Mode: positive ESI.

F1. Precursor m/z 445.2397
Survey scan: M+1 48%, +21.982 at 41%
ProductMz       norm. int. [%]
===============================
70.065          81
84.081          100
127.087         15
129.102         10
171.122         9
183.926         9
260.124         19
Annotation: Small ions: 129.102 C6H13N2O+, 127.087 C6H11N2O+, 84.081 C5H10N+, 70.065 C4H8N+. Possible markers: 84.081 (lysine or pipecolate immonium), 70.065 (proline immonium). RT 13.4 min. CE 50.

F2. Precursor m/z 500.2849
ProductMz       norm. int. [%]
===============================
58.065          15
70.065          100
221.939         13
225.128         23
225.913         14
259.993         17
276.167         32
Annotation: Small ions: 70.065 C4H8N+, 58.065 C3H8N+. Possible markers: 70.065 (proline immonium). The spectrum may be mixed. RT 13.9 min. CE 50.

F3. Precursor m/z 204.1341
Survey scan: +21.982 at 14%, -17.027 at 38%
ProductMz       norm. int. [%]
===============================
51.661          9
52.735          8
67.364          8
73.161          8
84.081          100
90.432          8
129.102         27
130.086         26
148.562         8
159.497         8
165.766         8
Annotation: C8H18N3O3+; most likely C8H17N3O3 as [M+H]+. No structure assigned. Estimated probability 0.98. RT 14.4 min. CE 50.
Candidates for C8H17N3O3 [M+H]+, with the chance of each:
- GK dipeptide, NCCCCC(NC(=O)CN)C(=O)O: 0.51
- lysylglycine, NCCCCC(N)C(=O)NCC(=O)O: 0.10
- not listed: 0.39
Annotated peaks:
- 130.086 C6H12NO2+ (loss of C2H6N2O)
- 129.102 C6H13N2O+ (loss of C2H5NO2)
- 84.081 C5H10N+

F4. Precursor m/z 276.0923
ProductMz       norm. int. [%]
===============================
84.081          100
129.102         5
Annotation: No annotation. The spectrum may be mixed. RT 14.6 min. CE 50.

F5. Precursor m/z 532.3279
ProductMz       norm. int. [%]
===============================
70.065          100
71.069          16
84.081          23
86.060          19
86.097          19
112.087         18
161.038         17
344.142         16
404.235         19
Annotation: Small ions: 86.097 C5H12N+, 86.060 C4H8NO+, 84.081 C5H10N+, 70.065 C4H8N+. Possible markers: 86.097 (leucine or isoleucine immonium), 84.081 (lysine or pipecolate immonium), 70.065 (proline immonium). RT 14.7 min. CE 50.

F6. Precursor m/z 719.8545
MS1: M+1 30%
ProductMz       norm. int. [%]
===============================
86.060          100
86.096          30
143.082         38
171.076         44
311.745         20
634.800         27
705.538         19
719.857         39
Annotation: Small ions: 171.076 C7H11N2O3+, 86.096 C5H12N+, 86.060 C4H8NO+. Possible markers: 86.096 (leucine or isoleucine immonium). RT 14.7 min. CE 50.

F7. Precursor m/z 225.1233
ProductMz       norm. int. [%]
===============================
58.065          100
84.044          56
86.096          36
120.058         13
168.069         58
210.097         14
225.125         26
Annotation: Ion formula C11H17N2O3+; adduct and structure open. A better scan would help confirm this. Estimated probability 0.97. The spectrum may be mixed. RT 14.9 min. CE 50.
Annotated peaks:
- 225.125 C11H17N2O3+ (precursor)
- 120.058 C8H8O+•
- 86.096 C5H12N+
- 84.044 C4H6NO+
- 58.065 C3H8N+

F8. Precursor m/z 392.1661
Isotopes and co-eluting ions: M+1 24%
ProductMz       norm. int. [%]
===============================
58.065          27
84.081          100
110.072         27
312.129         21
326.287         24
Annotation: Small ions: 84.081 C5H10N+, 58.065 C3H8N+. Possible markers: 84.081 (lysine or pipecolate immonium). RT 15.3 min. CE 50.

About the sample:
Acquired on: Thermo Orbitrap Exploris 240
Run type: pooled QC
This injection: material: Bacterial cells
Data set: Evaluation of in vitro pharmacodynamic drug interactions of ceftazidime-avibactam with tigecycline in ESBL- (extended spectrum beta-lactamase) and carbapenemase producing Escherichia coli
